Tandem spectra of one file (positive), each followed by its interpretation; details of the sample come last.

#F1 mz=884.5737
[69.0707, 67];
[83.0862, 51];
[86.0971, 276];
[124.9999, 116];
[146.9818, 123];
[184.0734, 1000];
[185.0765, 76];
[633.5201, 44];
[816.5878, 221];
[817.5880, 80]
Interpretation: Small ions: 86.0971 C5H12N+, 83.0862 C6H11+, 69.0707 C5H9+. Eluted at 497 s.

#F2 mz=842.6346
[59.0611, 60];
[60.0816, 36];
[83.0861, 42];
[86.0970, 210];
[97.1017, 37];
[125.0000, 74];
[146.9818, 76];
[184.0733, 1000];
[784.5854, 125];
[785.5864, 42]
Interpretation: Small ions: 86.0970 C5H12N+, 59.0611 C2H7N2+. Eluted at 496 s.

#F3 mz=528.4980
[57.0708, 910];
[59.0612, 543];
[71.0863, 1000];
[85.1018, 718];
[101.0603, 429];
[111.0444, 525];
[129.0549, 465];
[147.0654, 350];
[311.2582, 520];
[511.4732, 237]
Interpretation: Likely formula C32H62O4 ([M+NH4]+, ion C32H66NO4+). Class: Fatty Acyls. Eluted at 491 s.
Assigned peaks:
  511.4732 = C32H63O4+ (NH3 lost)
  147.0654 = C6H11O4+
  129.0549 = C6H9O3+
  111.0444 = C6H7O2+
  101.0603 = C5H9O2+
  85.1018 = C6H13+
  71.0863 = C5H11+
  57.0708 = C4H9+
Possible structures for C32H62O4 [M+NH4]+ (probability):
  16% bis(11-methyldodecyl) hexanedioate, CC(C)CCCCCCCCCCOC(=O)CCCCC(=O)OCCCCCCCCCCC(C)C
  12% ditridecyl hexanedioate, CCCCCCCCCCCCCOC(=O)CCCCC(=O)OCCCCCCCCCCCCC
  72% other

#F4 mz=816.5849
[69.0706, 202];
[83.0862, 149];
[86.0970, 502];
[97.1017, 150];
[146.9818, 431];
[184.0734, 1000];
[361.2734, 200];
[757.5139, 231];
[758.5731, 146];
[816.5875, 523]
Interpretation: Tentative composition C46H84NNaO7P+. Class: Glycerophospholipids. Eluted at 489 s.
Assigned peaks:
  816.5875 = precursor
  757.5139 = C43H75NaO7P+ (C3H9N lost)
  146.9818 = C2H5NaO4P+
  97.1017 = C7H13+
  86.0970 = C5H12N+
  83.0862 = C6H11+
  69.0706 = C5H9+

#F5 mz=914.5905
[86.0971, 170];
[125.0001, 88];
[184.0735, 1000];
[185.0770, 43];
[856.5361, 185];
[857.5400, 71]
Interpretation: A weak lead: PC 44:10;O2, C52H84NO10P, [M+H]+. Eluted at 488 s.
Assigned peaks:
  125.0001 = C2H6O4P+
  86.0971 = C5H12N+

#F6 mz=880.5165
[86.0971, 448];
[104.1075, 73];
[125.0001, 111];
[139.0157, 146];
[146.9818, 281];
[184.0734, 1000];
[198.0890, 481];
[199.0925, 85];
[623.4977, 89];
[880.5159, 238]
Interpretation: Small ions: 104.1075 C5H14NO+, 86.0971 C5H12N+. Eluted at 489 s.

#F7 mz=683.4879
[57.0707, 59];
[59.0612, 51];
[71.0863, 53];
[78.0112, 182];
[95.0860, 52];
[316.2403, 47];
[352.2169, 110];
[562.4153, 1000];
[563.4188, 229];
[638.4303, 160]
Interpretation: Neutral losses: C2H7N to 638.4303. Small ions: 95.0860 C7H11+, 71.0863 C5H11+, 59.0612 C2H7N2+, 57.0707 C4H9+. Eluted at 494 s.

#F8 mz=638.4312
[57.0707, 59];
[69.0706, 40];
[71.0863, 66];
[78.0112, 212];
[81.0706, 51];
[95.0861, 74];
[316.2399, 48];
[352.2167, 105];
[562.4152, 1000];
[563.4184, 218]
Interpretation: Small ions: 95.0861 C7H11+, 81.0706 C6H9+, 71.0863 C5H11+, 57.0707 C4H9+. Eluted at 493 s.

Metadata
Organism or sample type: Homo sapiens
Extract: chloroform/methanol (2:1)
Material: plasma
Title: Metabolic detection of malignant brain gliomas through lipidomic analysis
